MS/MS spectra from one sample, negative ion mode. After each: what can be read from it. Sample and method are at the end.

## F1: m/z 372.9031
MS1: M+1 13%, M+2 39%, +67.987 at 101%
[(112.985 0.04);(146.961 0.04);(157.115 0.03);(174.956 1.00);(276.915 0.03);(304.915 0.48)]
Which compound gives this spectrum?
Reads as inorganic or metal-containing ion. (p = 0.80). Observed at 452 s. Collision energy 25.

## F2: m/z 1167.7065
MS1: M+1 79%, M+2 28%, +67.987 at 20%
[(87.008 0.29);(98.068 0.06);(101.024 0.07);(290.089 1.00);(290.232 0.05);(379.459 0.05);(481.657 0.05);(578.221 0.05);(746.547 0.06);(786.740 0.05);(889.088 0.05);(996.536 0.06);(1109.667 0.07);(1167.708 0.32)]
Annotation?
Best ion formula, uncertain: C57H103N2O22-. (p = 0.70). Observed at 448 s. Collision energy 25.
Peak assignments: 1167.708 C57H103N2O22- (precursor); 290.089 C11H16NO8-; 101.024 C4H5O3-

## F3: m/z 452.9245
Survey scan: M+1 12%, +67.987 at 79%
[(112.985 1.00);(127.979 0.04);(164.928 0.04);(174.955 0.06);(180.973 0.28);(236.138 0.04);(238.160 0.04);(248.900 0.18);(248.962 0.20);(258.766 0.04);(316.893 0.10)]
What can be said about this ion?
Reads as inorganic or metal-containing ion. (p = 0.80). Observed at 451 s. Collision energy 25.

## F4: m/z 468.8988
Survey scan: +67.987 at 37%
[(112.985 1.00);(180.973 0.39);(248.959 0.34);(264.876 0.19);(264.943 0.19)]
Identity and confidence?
Likely salt cluster ion: C7H3O10F6Na3K-. (p = 0.67). Observed at 450 s. Collision energy 25.

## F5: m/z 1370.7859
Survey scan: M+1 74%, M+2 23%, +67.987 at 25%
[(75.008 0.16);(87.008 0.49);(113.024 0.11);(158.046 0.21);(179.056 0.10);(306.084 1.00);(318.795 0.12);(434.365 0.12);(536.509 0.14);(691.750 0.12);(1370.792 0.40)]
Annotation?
[M-H]- of C65H117N3O27; a weak lead is CCCCCCCCCCCCCC=CC(O)C(COC1OC(CO)C(OC2OC(CO)C(OC3OC(CO)C(O)C(O)C3NC(C)=O)C(OC3(C(=O)O)CC(O)C(NC(=O)CO)C(C(O)C(O)CO)O3)C2O)C(O)C1O)NC(=O)CCCCCCCCCCCCCCC or something close to it. Likely class: Sphingolipids. (p = 0.52). Observed at 454 s. Collision energy 25.
Peak assignments: 1370.792 C65H116N3O27- (precursor); 434.365 C27H48NO3-; 306.084 C11H16NO9-; 179.056 C6H11O6-; 158.046 C6H8NO4-
Possible structures for C65H117N3O27 [M-H]- (probability): CCCCCCCCCCCCCC=CC(O)C(COC1OC(CO)C(OC2OC(CO)C(OC3OC(CO)C(O)C(O)C3NC(C)=O)C(OC3(C(=O)O)CC(O)C(NC(=O)CO)C(C(O)C(O)CO)O3)C2O)C(O)C1O)NC(=O)CCCCCCCCCCCCCCC: 0.43; something else: 0.57

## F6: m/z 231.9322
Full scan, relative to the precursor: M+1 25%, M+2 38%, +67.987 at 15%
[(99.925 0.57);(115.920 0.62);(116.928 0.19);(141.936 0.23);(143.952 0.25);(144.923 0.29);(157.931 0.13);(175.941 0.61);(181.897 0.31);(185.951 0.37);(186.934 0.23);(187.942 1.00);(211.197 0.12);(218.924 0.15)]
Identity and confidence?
Reads as inorganic or metal-containing ion. (p = 0.80). Observed at 449 s. Collision energy 25.

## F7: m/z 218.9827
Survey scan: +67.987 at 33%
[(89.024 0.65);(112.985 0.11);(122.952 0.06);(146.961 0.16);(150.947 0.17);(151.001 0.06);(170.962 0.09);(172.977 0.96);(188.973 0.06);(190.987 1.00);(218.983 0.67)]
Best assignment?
Reads as inorganic or metal-containing ion. (p = 0.80). Observed at 448 s. Collision energy 25.

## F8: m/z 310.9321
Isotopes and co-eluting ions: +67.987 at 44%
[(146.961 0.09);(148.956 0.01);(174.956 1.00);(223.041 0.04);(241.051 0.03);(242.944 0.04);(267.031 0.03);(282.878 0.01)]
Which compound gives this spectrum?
Reads as inorganic or metal-containing ion. (p = 0.80). Observed at 458 s. Collision energy 25.

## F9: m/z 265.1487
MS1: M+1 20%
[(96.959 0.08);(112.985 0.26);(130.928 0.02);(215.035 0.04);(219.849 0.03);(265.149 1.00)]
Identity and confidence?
Best ion formula, uncertain: C12H25O4S-. Observed at 453 s. Collision energy 25.

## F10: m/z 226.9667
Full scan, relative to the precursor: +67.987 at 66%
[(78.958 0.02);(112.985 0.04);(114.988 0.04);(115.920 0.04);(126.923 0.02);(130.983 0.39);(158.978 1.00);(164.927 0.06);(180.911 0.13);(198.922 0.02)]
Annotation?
Reads as inorganic or metal-containing ion. (p = 0.80). Observed at 454 s. Collision energy 25.

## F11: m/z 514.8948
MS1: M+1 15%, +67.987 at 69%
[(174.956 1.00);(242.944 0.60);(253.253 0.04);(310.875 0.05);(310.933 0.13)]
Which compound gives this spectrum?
Reads as inorganic or metal-containing ion. (p = 0.80). Observed at 451 s. Collision energy 25.

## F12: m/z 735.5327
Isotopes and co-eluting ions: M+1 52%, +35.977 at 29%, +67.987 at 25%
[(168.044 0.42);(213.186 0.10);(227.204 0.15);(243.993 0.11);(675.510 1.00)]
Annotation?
Tentatively the lipid SM 32:1;O3 (C37H75N2O7P, [M+HCOO]-). This scan alone may not settle the call. (p = 0.67). Observed at 450 s. Collision energy 25.
Peak assignments: 675.510 C36H72N2O7P- (loss of C2H4O2); 213.186 C13H25O2-; 168.044 C4H11NO4P-

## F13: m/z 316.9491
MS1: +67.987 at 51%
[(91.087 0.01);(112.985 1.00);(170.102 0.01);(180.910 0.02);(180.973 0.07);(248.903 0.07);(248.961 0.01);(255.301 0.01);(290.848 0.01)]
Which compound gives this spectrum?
Reads as inorganic or metal-containing ion. (p = 0.80). Observed at 456 s. Collision energy 25.

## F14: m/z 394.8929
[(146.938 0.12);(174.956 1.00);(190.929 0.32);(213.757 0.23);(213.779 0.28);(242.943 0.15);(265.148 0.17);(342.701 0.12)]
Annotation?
Reads as inorganic or metal-containing ion. (p = 0.80). Observed at 453 s. Collision energy 25.

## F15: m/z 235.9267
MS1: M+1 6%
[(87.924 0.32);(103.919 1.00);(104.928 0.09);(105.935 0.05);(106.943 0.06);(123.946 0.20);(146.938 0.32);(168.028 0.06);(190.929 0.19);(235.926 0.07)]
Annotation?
Reads as inorganic or metal-containing ion. (p = 0.80). Observed at 451 s. Collision energy 25.

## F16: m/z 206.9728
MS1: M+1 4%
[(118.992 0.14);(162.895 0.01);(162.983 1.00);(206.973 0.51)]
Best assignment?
Reads as inorganic or metal-containing ion. (p = 0.80). Observed at 456 s. Collision energy 25.

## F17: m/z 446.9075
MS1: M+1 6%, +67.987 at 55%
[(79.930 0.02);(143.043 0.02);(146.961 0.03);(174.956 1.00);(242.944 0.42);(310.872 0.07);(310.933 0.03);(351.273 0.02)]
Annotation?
Reads as inorganic or metal-containing ion. (p = 0.80). Observed at 451 s. Collision energy 25.

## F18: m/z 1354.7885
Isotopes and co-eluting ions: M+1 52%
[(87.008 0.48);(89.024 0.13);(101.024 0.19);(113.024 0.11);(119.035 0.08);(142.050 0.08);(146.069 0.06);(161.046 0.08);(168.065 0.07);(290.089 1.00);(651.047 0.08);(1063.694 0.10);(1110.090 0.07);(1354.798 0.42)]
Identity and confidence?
[M-H]- of C65H117N3O26; a weak lead is CCCCCCCCCCCCCC=CC(O)C(COC1OC(CO)C(OC2OC(CO)C(OC3OC(COC4(C(=O)O)CC(O)C(NC(C)=O)C(C(O)C(O)CO)O4)C(O)C(O)C3NC(C)=O)C(O)C2O)C(O)C1O)NC(=O)CCCCCCCCCCCCCCC or something close to it. Likely class: Sphingolipids. (p = 0.53). Observed at 452 s. Collision energy 25.
Peak assignments: 1354.798 C65H116N3O26- (precursor); 1063.694 C54H99N2O18-; 290.089 C11H16NO8-; 161.046 C6H9O5-; 119.035 C4H7O4-; 113.024 C5H5O3-; 101.024 C4H5O3-
Possible structures for C65H117N3O26 [M-H]- (probability): GM2 d18:1/16:0, CCCCCCCCCCCCCC=CC(O)C(COC1OC(CO)C(OC2OC(CO)C(OC3OC(CO)C(O)C(O)C3NC(C)=O)C(OC3(C(=O)O)CC(O)C(NC(C)=O)C(C(O)C(O)CO)O3)C2O)C(O)C1O)NC(=O)CCCCCCCCCCCCCCC: 0.30; GM2 d20:1/14:0, CCCCCCCCCCCCCCCC=CC(O)C(COC1OC(CO)C(OC2OC(CO)C(OC3OC(CO)C(O)C(O)C3NC(C)=O)C(OC3(C(=O)O)CC(O)C(NC(C)=O)C(C(O)C(O)CO)O3)C2O)C(O)C1O)NC(=O)CCCCCCCCCCCCC: 0.23; CCCCCCCCCCCCCC=CC(O)C(COC1OC(CO)C(OC2OC(CO)C(OC3OC(COC4(C(=O)O)CC(O)C(NC(C)=O)C(C(O)C(O)CO)O4)C(O)C(O)C3NC(C)=O)C(O)C2O)C(O)C1O)NC(=O)CCCCCCCCCCCCCCC: 0.03; something else: 0.44

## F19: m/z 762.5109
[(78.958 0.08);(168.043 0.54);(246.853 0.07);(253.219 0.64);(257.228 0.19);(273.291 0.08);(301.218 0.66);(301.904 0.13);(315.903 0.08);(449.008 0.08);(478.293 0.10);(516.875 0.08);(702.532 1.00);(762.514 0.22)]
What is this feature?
Composition C43H73NO8P-; not identified further. (p = 0.96) The spectrum may be mixed. Observed at 452 s. Collision energy 25.
Peak assignments: 762.514 C43H73NO8P- (precursor); 301.218 C20H29O2-; 257.228 C19H29-; 253.219 C16H29O2-; 168.043 C4H11NO4P-

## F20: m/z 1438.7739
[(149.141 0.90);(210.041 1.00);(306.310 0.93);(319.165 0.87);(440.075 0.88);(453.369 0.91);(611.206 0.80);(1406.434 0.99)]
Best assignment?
Best ion formula, uncertain: C66H117N3NaO29-. Another ion of the same compound would help confirm this. (p = 0.67). Observed at 448 s. Collision energy 25.
Peak assignments: 453.369 C24H50N2NaO4-; 319.165 C15H24N2NaO4-; 210.041 C9H8NO5-

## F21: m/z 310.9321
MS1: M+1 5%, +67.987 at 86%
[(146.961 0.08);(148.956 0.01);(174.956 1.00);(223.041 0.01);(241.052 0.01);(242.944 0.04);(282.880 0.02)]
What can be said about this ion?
Reads as inorganic or metal-containing ion. (p = 0.80). Observed at 452 s. Collision energy 25.

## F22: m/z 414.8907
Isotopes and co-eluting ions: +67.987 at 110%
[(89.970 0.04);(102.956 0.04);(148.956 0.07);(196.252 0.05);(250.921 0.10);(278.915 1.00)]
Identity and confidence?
Reads as inorganic or metal-containing ion. (p = 0.80). Observed at 447 s. Collision energy 25.

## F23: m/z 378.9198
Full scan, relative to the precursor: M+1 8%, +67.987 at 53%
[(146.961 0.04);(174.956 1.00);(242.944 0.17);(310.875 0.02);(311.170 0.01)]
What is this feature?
Reads as inorganic or metal-containing ion. (p = 0.80). Observed at 453 s. Collision energy 25.

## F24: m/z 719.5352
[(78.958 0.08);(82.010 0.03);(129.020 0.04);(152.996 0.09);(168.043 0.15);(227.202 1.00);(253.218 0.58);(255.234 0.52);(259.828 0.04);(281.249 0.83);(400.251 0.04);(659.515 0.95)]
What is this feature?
Best ion formula, uncertain: C38H76N2O8P-. (p = 0.83) The spectrum may be mixed. Observed at 457 s. Collision energy 25.
Peak assignments: 659.515 C36H72N2O6P- (loss of C2H4O2); 281.249 C18H33O2-; 255.234 C16H31O2-; 253.218 C16H29O2-; 227.202 C14H27O2-; 168.043 C4H11NO4P-; 152.996 C3H6O5P-

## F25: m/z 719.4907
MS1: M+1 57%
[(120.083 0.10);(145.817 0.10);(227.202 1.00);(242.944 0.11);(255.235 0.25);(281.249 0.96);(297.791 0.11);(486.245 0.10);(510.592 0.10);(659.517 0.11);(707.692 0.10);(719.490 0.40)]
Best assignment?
Likely formula C38H73O10P ([M-H]-, ion C38H72O10P-). This scan alone may not settle the call. (p = 0.91). Observed at 448 s. Collision energy 25.
Peak assignments: 719.490 C38H72O10P- (precursor); 281.249 C18H33O2-; 227.202 C14H27O2-

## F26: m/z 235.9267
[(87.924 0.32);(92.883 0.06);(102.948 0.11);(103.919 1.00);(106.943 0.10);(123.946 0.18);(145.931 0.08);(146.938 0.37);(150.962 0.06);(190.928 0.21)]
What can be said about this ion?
Reads as inorganic or metal-containing ion. (p = 0.80). Observed at 458 s. Collision energy 25.

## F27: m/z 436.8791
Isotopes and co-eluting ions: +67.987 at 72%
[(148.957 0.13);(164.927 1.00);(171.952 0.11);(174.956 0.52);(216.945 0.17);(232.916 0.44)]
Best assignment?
Reads as inorganic or metal-containing ion. (p = 0.80). Observed at 448 s. Collision energy 25.

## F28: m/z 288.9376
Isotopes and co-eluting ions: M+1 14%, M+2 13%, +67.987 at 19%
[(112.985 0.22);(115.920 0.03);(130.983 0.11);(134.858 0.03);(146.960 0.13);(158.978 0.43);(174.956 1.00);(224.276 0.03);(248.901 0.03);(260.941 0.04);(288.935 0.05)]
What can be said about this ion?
Reads as inorganic or metal-containing ion. (p = 0.80). Observed at 448 s. Collision energy 25.

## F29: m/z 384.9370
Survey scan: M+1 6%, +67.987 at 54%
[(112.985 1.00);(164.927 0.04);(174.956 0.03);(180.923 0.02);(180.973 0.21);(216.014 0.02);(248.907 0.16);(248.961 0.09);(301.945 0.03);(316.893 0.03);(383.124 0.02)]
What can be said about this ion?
Reads as inorganic or metal-containing ion. (p = 0.80). Observed at 450 s. Collision energy 25.

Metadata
Species: Homo sapiens
Instrument: ABI Sciex 6600 TripleTOF
This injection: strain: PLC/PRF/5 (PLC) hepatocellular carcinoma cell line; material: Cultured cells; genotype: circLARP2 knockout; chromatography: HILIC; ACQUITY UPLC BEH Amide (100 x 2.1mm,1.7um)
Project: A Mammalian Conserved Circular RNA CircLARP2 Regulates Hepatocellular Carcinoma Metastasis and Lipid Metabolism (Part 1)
